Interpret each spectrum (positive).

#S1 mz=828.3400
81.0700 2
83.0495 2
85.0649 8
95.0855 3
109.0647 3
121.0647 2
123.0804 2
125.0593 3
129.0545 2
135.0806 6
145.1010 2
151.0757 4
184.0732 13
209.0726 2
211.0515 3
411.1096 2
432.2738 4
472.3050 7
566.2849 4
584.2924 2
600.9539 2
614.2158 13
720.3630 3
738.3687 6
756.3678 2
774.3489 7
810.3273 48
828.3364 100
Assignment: Fragments with one fitting formula: 135.0806 C9H11O+, 125.0593 C7H9O2+, 109.0647 C7H9O+, 95.0855 C7H11+, 85.0649 C5H9O+. No formula scored well. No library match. RT = 600 s

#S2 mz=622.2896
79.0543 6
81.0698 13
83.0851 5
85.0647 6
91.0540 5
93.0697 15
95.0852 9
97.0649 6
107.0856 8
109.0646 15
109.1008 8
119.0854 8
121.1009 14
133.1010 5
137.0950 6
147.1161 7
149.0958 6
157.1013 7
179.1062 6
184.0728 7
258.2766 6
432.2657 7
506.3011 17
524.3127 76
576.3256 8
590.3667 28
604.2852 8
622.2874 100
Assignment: Fragments with one fitting formula: 121.1009 C9H13+, 109.0646 C7H9O+, 95.0852 C7H11+, 93.0697 C7H9+, 81.0698 C6H9+. No formula scored well. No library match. RT = 610 s

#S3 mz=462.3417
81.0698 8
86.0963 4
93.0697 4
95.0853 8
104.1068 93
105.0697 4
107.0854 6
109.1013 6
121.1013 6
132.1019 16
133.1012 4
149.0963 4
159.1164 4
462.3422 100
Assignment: Fragments with one fitting formula: 132.1019 C6H14NO2+, 109.1013 C8H13+, 104.1068 C5H14NO+, 95.0853 C7H11+, 81.0698 C6H9+. Often a marker: 104.1068 (choline); isomers are possible. No formula scored well. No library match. RT = 598 s

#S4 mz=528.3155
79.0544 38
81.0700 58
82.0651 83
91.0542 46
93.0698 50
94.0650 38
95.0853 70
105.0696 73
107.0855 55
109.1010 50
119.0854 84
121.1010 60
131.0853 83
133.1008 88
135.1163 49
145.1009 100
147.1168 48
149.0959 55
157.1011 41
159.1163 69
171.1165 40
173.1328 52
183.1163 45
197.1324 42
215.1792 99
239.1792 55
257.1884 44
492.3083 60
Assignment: Fragments with one fitting formula: 131.0853 C10H11+, 119.0854 C9H11+, 105.0696 C8H9+, 95.0853 C7H11+, 82.0651 C5H8N+. No formula scored well. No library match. RT = 584 s

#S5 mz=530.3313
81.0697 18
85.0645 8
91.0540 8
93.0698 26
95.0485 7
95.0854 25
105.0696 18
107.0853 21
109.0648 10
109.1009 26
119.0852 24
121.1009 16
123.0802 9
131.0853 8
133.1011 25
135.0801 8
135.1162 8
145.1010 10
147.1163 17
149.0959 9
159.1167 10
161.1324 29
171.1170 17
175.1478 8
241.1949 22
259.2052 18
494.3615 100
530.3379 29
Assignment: Fragments with one fitting formula: 161.1324 C12H17+, 119.0852 C9H11+, 109.1009 C8H13+, 95.0854 C7H11+, 93.0698 C7H9+. No formula scored well. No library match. RT = 592 s

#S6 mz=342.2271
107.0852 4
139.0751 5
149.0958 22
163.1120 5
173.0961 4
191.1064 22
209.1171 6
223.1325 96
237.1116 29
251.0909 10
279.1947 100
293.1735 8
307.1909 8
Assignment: Fragments with one fitting formula: 163.1120 C11H15O+, 149.0958 C10H13O+. No formula scored well. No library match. RT = 594 s

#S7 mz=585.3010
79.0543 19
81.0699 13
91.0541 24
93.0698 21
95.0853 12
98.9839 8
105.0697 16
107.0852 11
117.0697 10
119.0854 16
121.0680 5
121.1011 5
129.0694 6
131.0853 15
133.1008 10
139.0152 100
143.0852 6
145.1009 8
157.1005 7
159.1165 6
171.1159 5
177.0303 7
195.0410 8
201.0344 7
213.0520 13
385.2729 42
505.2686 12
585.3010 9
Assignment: Fragments with one fitting formula: 119.0854 C9H11+, 105.0697 C8H9+, 93.0698 C7H9+, 91.0541 C7H7+, 79.0543 C6H7+. Often a marker: 91.0541 (benzyl or tropylium); isomers are possible. No formula scored well. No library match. RT = 599 s

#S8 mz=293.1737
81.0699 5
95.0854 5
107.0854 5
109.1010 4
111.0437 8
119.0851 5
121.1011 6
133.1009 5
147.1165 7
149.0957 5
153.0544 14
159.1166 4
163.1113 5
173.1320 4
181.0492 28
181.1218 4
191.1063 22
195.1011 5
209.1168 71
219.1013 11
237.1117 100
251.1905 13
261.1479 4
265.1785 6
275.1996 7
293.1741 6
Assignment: Fragments with one fitting formula: 163.1113 C11H15O+, 153.0544 C8H9O3+, 147.1165 C11H15+, 121.1011 C9H13+, 111.0437 C6H7O2+. No formula scored well. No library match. RT = 605 s

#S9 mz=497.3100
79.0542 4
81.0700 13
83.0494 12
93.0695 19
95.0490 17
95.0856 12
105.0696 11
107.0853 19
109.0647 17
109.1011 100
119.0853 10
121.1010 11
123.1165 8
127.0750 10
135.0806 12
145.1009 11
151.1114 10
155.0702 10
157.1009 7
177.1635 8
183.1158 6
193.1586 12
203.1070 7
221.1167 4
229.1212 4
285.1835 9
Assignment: Fragments with one fitting formula: 109.1011 C8H13+, 109.0647 C7H9O+, 107.0853 C8H11+, 95.0490 C6H7O+, 93.0695 C7H9+. No formula scored well. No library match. RT = 579 s

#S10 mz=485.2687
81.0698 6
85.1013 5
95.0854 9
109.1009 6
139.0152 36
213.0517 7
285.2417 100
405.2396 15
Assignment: Fragments with one fitting formula: 109.1009 C8H13+, 95.0854 C7H11+, 81.0698 C6H9+. No formula scored well. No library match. RT = 580 s

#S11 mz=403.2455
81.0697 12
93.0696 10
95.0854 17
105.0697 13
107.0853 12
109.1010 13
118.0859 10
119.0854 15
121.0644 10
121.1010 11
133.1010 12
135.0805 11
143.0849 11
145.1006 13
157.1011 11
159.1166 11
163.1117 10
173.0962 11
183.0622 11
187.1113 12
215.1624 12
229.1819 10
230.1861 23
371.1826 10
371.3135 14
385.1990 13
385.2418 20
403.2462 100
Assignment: Fragments with one fitting formula: 119.0854 C9H11+, 109.1010 C8H13+, 105.0697 C8H9+, 95.0854 C7H11+, 81.0697 C6H9+. No formula scored well. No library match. RT = 579 s

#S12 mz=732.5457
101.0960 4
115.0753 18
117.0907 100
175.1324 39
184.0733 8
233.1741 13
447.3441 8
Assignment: Fragments with one fitting formula: 117.0907 C6H13O2+, 115.0753 C6H11O2+. No formula scored well. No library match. RT = 590 s

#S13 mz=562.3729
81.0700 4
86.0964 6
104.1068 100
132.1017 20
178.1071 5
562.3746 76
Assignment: Fragments with one fitting formula: 132.1017 C6H14NO2+, 104.1068 C5H14NO+, 86.0964 C5H12N+. Often a marker: 104.1068 (choline); isomers are possible. No formula scored well. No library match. RT = 608 s

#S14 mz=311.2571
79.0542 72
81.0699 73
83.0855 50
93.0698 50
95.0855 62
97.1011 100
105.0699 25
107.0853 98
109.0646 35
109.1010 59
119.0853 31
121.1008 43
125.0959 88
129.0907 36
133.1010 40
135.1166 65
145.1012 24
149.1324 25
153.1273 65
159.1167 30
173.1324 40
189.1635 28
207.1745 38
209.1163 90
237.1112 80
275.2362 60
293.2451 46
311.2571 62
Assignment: Fragments with one fitting formula: 125.0959 C8H13O+, 107.0853 C8H11+, 97.1011 C7H13+, 81.0699 C6H9+, 79.0542 C6H7+. No formula scored well. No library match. RT = 594 s

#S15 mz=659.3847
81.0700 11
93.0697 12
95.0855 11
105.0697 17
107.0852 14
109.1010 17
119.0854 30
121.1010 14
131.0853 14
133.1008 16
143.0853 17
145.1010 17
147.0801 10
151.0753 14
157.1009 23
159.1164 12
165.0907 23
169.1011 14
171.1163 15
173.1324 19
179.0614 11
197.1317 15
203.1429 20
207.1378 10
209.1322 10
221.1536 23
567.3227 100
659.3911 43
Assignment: Fragments with one fitting formula: 173.1324 C13H17+, 157.1009 C12H13+, 143.0853 C11H11+, 119.0854 C9H11+, 105.0697 C8H9+. No formula scored well. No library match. RT = 598 s

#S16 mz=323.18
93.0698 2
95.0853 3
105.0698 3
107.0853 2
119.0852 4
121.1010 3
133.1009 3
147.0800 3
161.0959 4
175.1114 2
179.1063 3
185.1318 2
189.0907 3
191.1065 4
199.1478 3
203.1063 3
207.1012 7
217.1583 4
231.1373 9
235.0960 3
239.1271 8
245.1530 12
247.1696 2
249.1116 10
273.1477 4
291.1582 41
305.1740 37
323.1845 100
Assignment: Fragments with one fitting formula: 121.1010 C9H13+, 119.0852 C9H11+, 107.0853 C8H11+, 105.0698 C8H9+, 95.0853 C7H11+. No formula scored well. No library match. RT = 606 s

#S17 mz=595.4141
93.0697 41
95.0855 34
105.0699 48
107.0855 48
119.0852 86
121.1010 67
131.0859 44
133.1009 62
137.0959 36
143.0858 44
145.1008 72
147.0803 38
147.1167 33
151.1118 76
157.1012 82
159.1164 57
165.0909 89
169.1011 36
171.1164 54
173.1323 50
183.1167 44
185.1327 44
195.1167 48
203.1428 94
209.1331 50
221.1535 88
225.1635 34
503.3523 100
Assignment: Fragments with one fitting formula: 165.0909 C10H13O2+, 157.1012 C12H13+, 151.1118 C10H15O+, 121.1010 C9H13+, 119.0852 C9H11+. No formula scored well. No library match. RT = 608 s

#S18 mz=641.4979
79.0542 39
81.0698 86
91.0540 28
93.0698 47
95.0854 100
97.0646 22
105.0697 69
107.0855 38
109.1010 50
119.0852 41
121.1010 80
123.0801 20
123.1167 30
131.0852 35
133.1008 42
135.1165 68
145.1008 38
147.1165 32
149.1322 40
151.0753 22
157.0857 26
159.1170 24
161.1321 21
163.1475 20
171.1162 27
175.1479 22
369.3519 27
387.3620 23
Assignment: Fragments with one fitting formula: 135.1165 C10H15+, 121.1010 C9H13+, 105.0697 C8H9+, 95.0854 C7H11+, 81.0698 C6H9+. No formula scored well. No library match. RT = 588 s

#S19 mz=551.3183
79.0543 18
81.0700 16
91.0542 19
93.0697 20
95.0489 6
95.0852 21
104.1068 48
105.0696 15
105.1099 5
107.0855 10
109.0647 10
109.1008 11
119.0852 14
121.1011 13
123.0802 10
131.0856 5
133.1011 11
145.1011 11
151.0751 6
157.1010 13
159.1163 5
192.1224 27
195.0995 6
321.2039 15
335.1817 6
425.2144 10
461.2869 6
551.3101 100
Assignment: Fragments with one fitting formula: 104.1068 C5H14NO+, 95.0852 C7H11+, 93.0697 C7H9+, 91.0542 C7H7+, 79.0543 C6H7+. Often a marker: 104.1068 (choline), 91.0542 (benzyl or tropylium); isomers are possible. No formula scored well. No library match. RT = 612 s
